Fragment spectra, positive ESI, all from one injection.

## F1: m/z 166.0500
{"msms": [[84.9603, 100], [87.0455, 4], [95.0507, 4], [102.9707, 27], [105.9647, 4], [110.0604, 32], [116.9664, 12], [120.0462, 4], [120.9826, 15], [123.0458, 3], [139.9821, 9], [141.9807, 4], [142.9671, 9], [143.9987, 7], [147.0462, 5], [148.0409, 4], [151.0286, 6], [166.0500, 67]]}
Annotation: The ion is C8H8NO3+. Possibly formed in the source. Much of the strong signal is not assigned to this ion. RT = 1.2 min

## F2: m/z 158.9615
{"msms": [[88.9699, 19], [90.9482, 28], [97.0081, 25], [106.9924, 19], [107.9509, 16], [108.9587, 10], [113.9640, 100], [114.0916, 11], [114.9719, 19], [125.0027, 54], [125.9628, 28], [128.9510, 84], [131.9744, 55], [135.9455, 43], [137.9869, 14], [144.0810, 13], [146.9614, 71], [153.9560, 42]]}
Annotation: Reads as inorganic or metal-containing ion. Estimated probability 0.80. RT = 1.2 min

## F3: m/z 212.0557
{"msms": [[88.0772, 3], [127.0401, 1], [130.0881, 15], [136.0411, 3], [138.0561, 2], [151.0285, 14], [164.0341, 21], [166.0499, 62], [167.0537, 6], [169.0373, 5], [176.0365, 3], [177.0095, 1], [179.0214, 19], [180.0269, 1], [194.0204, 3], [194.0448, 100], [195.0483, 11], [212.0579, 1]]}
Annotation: Likely DIMBOA, COc1ccc2c(c1)OC(O)C(=O)N2O (C9H9NO5, [M+H]+). Estimated probability 0.79. RT = 1.2 min.
Structure candidates for C9H9NO5 [M+H]+, most likely first: DIMBOA, COc1ccc2c(c1)OC(O)C(=O)N2O 79%; none of these 21%
Assigned peaks: 164.0341 C8H6NO3+ loss of CH4O2; 166.0499 C8H8NO3+ loss of CH2O2; 179.0214 C8H5NO4+•; 194.0448 C9H8NO4+ loss of H2O; 212.0579 precursor

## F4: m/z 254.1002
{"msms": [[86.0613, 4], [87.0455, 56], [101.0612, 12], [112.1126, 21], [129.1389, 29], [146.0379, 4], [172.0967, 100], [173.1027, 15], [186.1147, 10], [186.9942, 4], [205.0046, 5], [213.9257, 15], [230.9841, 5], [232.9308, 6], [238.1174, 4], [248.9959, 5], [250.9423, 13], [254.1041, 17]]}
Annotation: Ion formula probably C10H17NNaO5+. This scan alone may not settle the call. RT = 1.3 min

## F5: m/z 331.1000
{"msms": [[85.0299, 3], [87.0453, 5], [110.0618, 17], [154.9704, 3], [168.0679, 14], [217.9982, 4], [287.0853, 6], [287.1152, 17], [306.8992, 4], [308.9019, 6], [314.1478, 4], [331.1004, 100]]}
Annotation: The ion is C12H20NaO9+. This scan alone may not settle the call. RT = 1.3 min

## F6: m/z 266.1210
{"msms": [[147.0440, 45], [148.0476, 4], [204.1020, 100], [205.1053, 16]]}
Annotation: C14H20NO2S+; most likely C14H20NO2S as [M]+. No structure assigned. Estimated probability 0.87. RT = 1.3 min.
Structure candidates for C14H20NO2S [M]+, most likely first: C[S+](C)CCCNC(=O)C=Cc1ccc(O)cc1 (in silico) 24%; none of these 76%
Assigned peaks: 147.0440 C9H7O2+; 204.1020 C12H14NO2+ loss of C2H6S

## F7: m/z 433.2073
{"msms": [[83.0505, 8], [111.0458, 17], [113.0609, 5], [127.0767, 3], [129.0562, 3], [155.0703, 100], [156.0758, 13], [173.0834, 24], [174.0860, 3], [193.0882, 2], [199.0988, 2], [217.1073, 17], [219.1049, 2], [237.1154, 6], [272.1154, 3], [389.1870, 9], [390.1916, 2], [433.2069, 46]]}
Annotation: [2M+H]+ of C10H16O5; best candidate, uncertain: Lactone G (AA-DEG), O=C1CCCCC(=O)OCCOCCO1. Another ion of the same compound would help confirm this. Estimated probability 0.69. RT = 1.3 min.
Assigned peaks: 113.0609 C6H9O2+; 155.0703 C8H11O3+; 217.1073 C10H17O5+; 433.2069 precursor

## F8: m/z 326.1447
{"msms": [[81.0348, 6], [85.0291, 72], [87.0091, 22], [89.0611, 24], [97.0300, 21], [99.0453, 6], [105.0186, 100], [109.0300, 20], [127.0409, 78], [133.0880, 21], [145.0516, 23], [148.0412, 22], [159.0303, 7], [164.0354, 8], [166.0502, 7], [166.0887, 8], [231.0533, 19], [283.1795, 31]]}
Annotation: The ion is C12H24NO9+. This scan alone may not settle the call. RT = 1.3 min

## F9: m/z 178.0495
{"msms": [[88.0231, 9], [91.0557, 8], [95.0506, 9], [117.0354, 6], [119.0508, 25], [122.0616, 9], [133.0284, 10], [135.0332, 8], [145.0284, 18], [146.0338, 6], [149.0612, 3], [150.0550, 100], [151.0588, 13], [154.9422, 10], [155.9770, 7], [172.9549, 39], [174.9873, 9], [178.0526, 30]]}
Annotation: C9H8NO3+; most likely C9H7NO3 as [M+H]+. No structure assigned. This scan alone may not settle the call. Estimated probability 0.77. RT = 1.3 min.
Structure candidates, most likely first: 5-Methoxyisatin, COc1ccc2c(c1)C(=O)C(=O)N2 as [M+H]+ 7%; 2-Hydroxy-7-methoxy-2H-1,4-benzoxazin-3(4H)-one, COc1ccc2c(c1)OC(O)C(=O)N2 as [M+H-H2O]+ 3%; none of these 90%
Assigned peaks: 133.0284 C8H5O2+ loss of CH3NO; 150.0550 C8H8NO2+ loss of CO

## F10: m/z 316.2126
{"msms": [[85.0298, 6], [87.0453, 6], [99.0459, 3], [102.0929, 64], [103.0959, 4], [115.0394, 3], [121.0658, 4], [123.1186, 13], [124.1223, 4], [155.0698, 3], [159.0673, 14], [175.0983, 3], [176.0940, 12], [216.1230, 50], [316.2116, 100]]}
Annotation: Ion formula probably C16H30NO5+. This scan alone may not settle the call. RT = 1.3 min

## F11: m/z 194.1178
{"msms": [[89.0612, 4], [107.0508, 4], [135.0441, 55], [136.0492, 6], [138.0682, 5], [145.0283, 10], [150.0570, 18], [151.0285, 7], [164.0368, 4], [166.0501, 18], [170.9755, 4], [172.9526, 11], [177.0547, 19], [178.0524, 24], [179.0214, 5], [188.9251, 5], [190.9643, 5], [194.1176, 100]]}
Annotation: The ion is C11H16NO2+. This scan alone may not settle the call. RT = 1.3 min

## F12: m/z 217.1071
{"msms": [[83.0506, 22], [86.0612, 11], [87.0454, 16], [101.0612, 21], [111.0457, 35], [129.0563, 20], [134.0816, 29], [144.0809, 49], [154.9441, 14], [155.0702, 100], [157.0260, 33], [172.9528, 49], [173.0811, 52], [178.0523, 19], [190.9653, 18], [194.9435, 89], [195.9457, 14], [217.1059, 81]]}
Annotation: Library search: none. No confident formula. Low-mass fragments fit 144.0809 C10H10N+. RT = 1.3 min

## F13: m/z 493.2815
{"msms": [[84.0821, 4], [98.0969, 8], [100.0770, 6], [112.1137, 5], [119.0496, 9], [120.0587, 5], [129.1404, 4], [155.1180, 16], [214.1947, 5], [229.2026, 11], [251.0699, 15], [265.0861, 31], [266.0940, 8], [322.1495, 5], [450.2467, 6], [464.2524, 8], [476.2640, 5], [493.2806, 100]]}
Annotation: [M+H]+ of C28H36N4O4; a weak lead is O=C1C2c3cc(ccc3OC2c2ccc(O)cc2)C2CC(O)=NCCCN1CCCCNCCCN2 or something close to it. Likely class: 2-arylbenzofuran flavonoids. Estimated probability 0.52. RT = 1.3 min.
Structure candidates for C28H36N4O4 [M+H]+, most likely first: O=C1C2c3cc(ccc3OC2c2ccc(O)cc2)C2CC(O)=NCCCN1CCCCNCCCN2 35%; O=C1CC2NCCCNCCCCN(CCCN1)C(=O)C=Cc1ccc(O)c(c1)Oc1ccc2cc1 12%; O=C1CC2NCCCNCCCCN(CCCN1)C(=O)C1c3c(cccc32)OC1c1ccc(O)cc1 11%; O=C1CC2NCCCCNCCCN(CCCN1)C(=O)C1c3cc2ccc3OC1c1ccc(O)cc1 6%; none of these 36%
Assigned peaks: 98.0969 C6H12N+; 119.0496 C8H7O+; 155.1180 C8H15N2O+; 229.2026 C11H25N4O+; 251.0699 C16H11O3+; 265.0861 C17H13O3+; 266.0940 C15H12N3O2+; 493.2806 precursor

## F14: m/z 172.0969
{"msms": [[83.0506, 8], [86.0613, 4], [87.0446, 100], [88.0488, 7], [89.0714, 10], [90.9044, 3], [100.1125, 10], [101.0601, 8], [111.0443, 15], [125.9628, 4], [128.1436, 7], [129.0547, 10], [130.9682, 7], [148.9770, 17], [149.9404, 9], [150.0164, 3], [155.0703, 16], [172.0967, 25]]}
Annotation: Ion formula probably C8H14NO3+. This scan alone may not settle the call. Estimated probability 0.78. RT = 1.3 min.
Assigned peaks: 87.0446 C4H7O2+ loss of C4H7NO; 100.1125 C6H14N+ loss of C2O3; 101.0601 C5H9O2+ loss of C3H5NO; 111.0443 C6H7O2+ loss of C2H7NO; 129.0547 C6H9O3+ loss of C2H5N; 155.0703 C8H11O3+ loss of NH3; 172.0967 precursor

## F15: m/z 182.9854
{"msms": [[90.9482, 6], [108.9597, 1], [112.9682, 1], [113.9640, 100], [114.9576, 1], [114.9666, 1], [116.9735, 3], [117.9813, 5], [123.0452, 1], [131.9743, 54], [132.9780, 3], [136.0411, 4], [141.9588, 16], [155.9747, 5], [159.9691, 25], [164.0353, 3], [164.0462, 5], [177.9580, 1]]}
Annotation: Reads as inorganic or metal-containing ion. Estimated probability 0.80. RT = 1.3 min

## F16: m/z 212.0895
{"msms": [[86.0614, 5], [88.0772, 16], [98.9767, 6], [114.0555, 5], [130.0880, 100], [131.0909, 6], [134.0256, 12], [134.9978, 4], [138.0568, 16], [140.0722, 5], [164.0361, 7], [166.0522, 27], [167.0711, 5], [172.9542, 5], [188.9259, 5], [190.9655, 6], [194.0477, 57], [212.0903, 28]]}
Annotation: C8H15NNaO4+; most likely C8H15NO4 as [M+Na]+. No structure assigned. Much of the strong signal is not assigned to this ion. RT = 1.3 min

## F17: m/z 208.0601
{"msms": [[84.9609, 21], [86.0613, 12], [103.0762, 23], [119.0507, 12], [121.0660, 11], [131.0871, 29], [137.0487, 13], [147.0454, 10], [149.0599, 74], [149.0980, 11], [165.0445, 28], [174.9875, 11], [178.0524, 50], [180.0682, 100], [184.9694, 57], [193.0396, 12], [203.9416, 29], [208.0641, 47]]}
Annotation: The ion is C10H10NO4+. This scan alone may not settle the call. RT = 1.4 min

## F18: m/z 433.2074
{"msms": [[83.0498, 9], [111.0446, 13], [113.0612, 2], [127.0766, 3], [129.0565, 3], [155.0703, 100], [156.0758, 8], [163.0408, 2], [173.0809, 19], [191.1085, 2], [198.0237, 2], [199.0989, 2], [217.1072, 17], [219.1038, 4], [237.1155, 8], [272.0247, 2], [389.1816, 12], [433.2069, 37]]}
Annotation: [M+H]+ of C20H32O10; best candidate, uncertain: 1,4,7,14,17,20-hexaoxacyclohexacosane-8,13,21,26-tetrone, O=C1CCCCC(=O)OCCOCCOC(=O)CCCCC(=O)OCCOCCO1. Estimated probability 0.66. RT = 1.4 min.
Structure candidates for C20H32O10 [M+H]+, most likely first: 1,4,7,14,17,20-hexaoxacyclohexacosane-8,13,21,26-tetrone, O=C1CCCCC(=O)OCCOCCOC(=O)CCCCC(=O)OCCOCCO1 66%; none of these 34%
Assigned peaks: 83.0498 C5H7O+; 111.0446 C6H7O2+; 155.0703 C8H11O3+; 173.0809 C8H13O4+; 217.1072 C10H17O5+; 389.1816 C18H29O9+ loss of C2H4O; 433.2069 precursor

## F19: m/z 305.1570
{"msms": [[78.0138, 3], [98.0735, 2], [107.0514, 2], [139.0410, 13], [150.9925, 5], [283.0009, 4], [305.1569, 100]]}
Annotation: Ion formula probably C12H26NaO7+. Another ion of the same compound would help confirm this. RT = 1.4 min

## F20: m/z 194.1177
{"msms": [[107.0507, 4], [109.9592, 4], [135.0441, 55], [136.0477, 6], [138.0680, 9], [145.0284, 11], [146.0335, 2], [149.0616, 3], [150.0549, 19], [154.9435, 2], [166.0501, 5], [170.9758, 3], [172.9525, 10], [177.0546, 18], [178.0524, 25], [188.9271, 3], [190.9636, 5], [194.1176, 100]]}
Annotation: Ion formula probably C11H16NO2+. Estimated probability 0.52. RT = 1.4 min.
Assigned peaks: 135.0441 C8H7O2+ loss of C3H9N; 138.0680 C8H10O2+•; 150.0549 C8H8NO2+ loss of C3H8; 194.1176 precursor

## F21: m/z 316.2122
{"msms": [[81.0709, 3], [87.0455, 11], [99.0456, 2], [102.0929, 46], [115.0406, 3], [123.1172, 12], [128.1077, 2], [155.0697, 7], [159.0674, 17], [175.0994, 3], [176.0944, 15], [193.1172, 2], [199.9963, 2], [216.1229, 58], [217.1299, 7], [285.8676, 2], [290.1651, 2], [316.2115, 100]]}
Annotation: The ion is C16H30NO5+. This scan alone may not settle the call. Estimated probability 0.97. RT = 1.4 min.
Structure candidates for C16H29NO5 [M+H]+, most likely first: COC(=O)CCC(=O)OCCN1C(C)(C)CC(O)CC1(C)C 19%; CC1(C)CC(O)CC(C)(C)N1CCOC(=O)CCCC(=O)O (in silico) 5%; C=C(CC(=O)OC)OOCCN1C(C)(C)CC(O)CC1(C)C 5%; COC(=O)CCC(=O)OCCN1C(C)(C)CCC(O)C1(C)C 4%; none of these 67%
Assigned peaks: 81.0709 C6H9+; 123.1172 C9H15+; 155.0697 C8H11O3+; 159.0674 C10H9NO+•; 216.1229 C10H18NO4+; 316.2115 precursor

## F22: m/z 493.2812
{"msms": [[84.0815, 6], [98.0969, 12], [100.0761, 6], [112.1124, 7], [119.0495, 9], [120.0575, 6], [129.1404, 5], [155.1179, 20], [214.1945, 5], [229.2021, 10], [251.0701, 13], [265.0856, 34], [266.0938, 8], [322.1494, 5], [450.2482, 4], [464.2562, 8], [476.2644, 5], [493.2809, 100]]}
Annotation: [M+H]+ of C28H36N4O4; a weak lead is O=C1C2c3cc(ccc3OC2c2ccc(O)cc2)C2CC(O)=NCCCN1CCCCNCCCN2 or something close to it. This scan alone may not settle the call. Estimated probability 0.51. RT = 1.4 min.
Structure candidates for C28H36N4O4 [M+H]+, most likely first: O=C1C2c3cc(ccc3OC2c2ccc(O)cc2)C2CC(O)=NCCCN1CCCCNCCCN2 30%; O=C1CC2NCCCCNCCCN(CCCN1)C(=O)C1c3cc2ccc3OC1c1ccc(O)cc1 7%; O=C1CC2NCCCNCCCCN(CCCN1)C(=O)C=Cc1ccc(O)c(c1)Oc1ccc2cc1 6%; O=C1CC2NCCCNCCCCN(CCCN1)C(=O)C1c3c(cccc32)OC1c1ccc(O)cc1 5%; none of these 52%
Assigned peaks: 84.0815 C5H10N+; 98.0969 C6H12N+; 100.0761 C5H10NO+; 112.1124 C7H14N+; 119.0495 C8H7O+; 120.0575 C8H8O+•; 155.1179 C8H15N2O+; 229.2021 C11H25N4O+; 251.0701 C16H11O3+; 265.0856 C17H13O3+; 266.0938 C15H12N3O2+; 464.2562 C27H34N3O4+ loss of CH3N; 493.2809 precursor

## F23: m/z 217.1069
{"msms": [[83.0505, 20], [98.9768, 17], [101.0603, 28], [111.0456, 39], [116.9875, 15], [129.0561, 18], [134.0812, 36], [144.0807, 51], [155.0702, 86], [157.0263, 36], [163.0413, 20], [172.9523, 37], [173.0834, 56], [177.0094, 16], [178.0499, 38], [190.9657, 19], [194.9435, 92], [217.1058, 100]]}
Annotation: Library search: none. No confident formula. Low-mass fragments fit 144.0807 C10H10N+, 101.0603 C5H9O2+. RT = 1.4 min

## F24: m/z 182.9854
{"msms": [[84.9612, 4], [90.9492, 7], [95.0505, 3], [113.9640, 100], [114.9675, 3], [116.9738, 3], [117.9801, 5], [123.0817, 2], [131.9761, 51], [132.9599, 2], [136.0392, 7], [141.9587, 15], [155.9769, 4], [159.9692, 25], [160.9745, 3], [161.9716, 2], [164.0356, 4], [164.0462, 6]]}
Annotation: Reads as inorganic or metal-containing ion. Estimated probability 0.80. RT = 1.4 min

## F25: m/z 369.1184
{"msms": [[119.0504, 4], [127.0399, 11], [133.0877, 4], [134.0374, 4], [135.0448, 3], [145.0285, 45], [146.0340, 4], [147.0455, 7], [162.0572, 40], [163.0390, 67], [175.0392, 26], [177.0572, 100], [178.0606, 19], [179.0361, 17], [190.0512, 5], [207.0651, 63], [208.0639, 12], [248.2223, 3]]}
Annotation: The ion is C17H21O9+. This scan alone may not settle the call. Estimated probability 0.98. RT = 1.4 min.
Assigned peaks: 127.0399 C6H7O3+; 145.0285 C9H5O2+; 163.0390 C9H7O3+; 175.0392 C10H7O3+; 207.0651 C11H11O4+

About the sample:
Species: Zea mays
Mass spectrometer: Q-Exactive
Method: Q-Exactive LC-MS/MS
Health: infected
Study: 3D-Maize I
Keywords: Maize, Metabolomics, LC-MS/MS
Accession: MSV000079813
